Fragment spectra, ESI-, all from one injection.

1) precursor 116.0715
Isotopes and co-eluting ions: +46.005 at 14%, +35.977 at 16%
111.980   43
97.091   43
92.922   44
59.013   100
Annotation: Ion C5H10NO2-, likely [M-H]- of C5H11NO2; structure open. Some main peaks are unassigned, so the spectrum may be mixed. It comes off at 892 s. CE 35.

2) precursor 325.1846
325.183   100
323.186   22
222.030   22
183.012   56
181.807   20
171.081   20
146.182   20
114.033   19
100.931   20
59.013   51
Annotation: Best ion formula, uncertain: C18H29O3S-. It comes off at 778 s. CE 35.

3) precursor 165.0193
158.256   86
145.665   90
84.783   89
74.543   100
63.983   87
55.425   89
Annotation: Best ion formula, uncertain: C8H5O4-. A better scan would help confirm this. Some main peaks are unassigned, so the spectrum may be mixed. It comes off at 1124 s. CE 35.

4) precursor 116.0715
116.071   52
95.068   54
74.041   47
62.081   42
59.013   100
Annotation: Ion C5H10NO2-, likely [M-H]- of C5H11NO2; structure open. It comes off at 759 s. CE 35.

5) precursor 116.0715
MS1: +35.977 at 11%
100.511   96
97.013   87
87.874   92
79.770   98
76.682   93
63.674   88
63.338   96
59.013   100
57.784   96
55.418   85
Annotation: Ion C5H10NO2-, likely [M-H]- of C5H11NO2; structure open. Some main peaks are unassigned, so the spectrum may be mixed. It comes off at 998 s. CE 35.

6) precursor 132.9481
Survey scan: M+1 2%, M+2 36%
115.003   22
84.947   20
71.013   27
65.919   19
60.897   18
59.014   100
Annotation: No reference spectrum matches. No formula scored well. It comes off at 905 s. CE 35.

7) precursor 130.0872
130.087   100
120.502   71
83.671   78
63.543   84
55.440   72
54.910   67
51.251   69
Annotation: Best ion formula, uncertain: C6H12NO2-. A better scan would help confirm this. Some main peaks are unassigned, so the spectrum may be mixed. It comes off at 720 s. CE 35.

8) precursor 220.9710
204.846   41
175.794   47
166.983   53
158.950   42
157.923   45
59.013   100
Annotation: Likely inorganic or metal-containing ion. It comes off at 704 s. CE 35.

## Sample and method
Species: Vibrio cholerae
Acquired on: Thermo Fusion Orbitrap
Study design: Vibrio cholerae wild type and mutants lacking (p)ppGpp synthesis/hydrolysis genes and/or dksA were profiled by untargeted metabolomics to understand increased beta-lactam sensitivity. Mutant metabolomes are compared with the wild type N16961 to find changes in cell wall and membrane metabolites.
Method: hilic neg
Strain: N16961 background
Material: bacterial cells
Sample: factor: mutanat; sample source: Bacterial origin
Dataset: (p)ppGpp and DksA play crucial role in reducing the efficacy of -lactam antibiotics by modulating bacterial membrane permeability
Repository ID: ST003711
